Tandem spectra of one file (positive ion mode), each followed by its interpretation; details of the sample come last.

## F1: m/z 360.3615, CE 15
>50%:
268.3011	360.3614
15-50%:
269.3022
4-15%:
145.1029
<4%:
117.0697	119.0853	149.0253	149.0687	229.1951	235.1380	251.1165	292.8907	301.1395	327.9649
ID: [M]+ of C25H46N; a weak lead is Cetalkonium, CCCCCCCCCCCCCCCC[N+](C)(C)Cc1ccccc1 or something close to it. Confidence 0.62. Retention 3.8 min.
Peak assignments: 117.0697 C9H9+; 119.0853 C9H11+; 268.3011 C18H38N+; 360.3614 C25H46N+ (precursor)
Possible structures for C25H46N [M]+ (probability): Cetalkonium, CCCCCCCCCCCCCCCC[N+](C)(C)Cc1ccccc1 (62%); benzyl-diethyl-tetradecylazanium, CCCCCCCCCCCCCC[N+](CC)(CC)Cc1ccccc1 (3%); not listed (35%)

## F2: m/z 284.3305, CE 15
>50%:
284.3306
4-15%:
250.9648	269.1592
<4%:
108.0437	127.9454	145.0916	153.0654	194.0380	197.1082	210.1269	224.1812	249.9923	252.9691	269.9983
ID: Unknown. Retention 3.9 min.

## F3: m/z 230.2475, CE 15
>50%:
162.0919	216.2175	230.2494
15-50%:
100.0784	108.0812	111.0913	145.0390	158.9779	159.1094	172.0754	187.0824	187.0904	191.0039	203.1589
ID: Ion formula probably C14H32NO+. Much of the strong signal is not assigned to this ion. Retention 3.1 min.

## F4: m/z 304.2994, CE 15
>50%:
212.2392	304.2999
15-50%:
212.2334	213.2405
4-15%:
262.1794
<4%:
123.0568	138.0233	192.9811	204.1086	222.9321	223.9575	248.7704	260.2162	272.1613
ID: [M]+ of C21H38N; a weak lead is Benzododecinium, CCCCCCCCCCCC[N+](C)(C)Cc1ccccc1 or something close to it. Class: Benzene and substituted derivatives. Confidence 0.65. Retention 3.2 min.
Peak assignments: 212.2392 C14H30N+; 304.2999 C21H38N+ (precursor)
Possible structures for C21H38N [M]+ (probability): Benzododecinium, CCCCCCCCCCCC[N+](C)(C)Cc1ccccc1 (32%); not listed (68%)

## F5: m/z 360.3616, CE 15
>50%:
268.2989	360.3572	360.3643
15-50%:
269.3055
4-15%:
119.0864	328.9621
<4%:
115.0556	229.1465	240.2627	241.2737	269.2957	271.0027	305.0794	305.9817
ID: [M]+ of C25H46N; a weak lead is Cetalkonium, CCCCCCCCCCCCCCCC[N+](C)(C)Cc1ccccc1 or something close to it. Confidence 0.62. Retention 3.0 min.
Peak assignments: 119.0864 C9H11+; 268.2989 C18H38N+; 360.3643 C25H46N+ (precursor)
Possible structures for C25H46N [M]+ (probability): Cetalkonium, CCCCCCCCCCCCCCCC[N+](C)(C)Cc1ccccc1 (62%); benzyl-diethyl-tetradecylazanium, CCCCCCCCCCCCCC[N+](CC)(CC)Cc1ccccc1 (3%); not listed (35%)

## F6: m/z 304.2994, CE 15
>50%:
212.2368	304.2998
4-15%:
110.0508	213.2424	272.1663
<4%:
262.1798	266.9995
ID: [M]+ of C21H38N; a weak lead is Benzododecinium, CCCCCCCCCCCC[N+](C)(C)Cc1ccccc1 or something close to it. This scan alone may not settle the call. Confidence 0.52. Retention 4.0 min.
Peak assignments: 212.2368 C14H30N+; 304.2998 C21H38N+ (precursor)
Possible structures for C21H38N [M]+ (probability): Benzododecinium, CCCCCCCCCCCC[N+](C)(C)Cc1ccccc1 (29%); not listed (71%)

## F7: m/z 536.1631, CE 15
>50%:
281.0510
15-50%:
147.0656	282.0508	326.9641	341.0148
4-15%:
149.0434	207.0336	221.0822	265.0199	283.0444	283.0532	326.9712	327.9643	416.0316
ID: Likely siloxane background ion. Confidence 0.95. Retention 3.4 min.

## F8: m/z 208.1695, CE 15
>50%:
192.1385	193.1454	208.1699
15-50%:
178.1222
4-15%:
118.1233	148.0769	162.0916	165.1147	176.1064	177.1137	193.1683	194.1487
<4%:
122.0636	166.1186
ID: Ion formula probably C13H22NO+. Confidence 0.57. Retention 3.5 min.
Peak assignments: 118.1233 C6H16NO+; 178.1222 C11H16NO+; 192.1385 C12H18NO+; 193.1454 C12H19NO+•; 208.1699 C13H22NO+ (precursor)
Possible structures for C13H21NO [M+H]+ (probability): CC(C)(C)c1ccc(O)c(C(C)(C)C)n1 (in silico) (13%); not listed (87%)

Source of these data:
MS platform: Waters SYNAPT G2-S
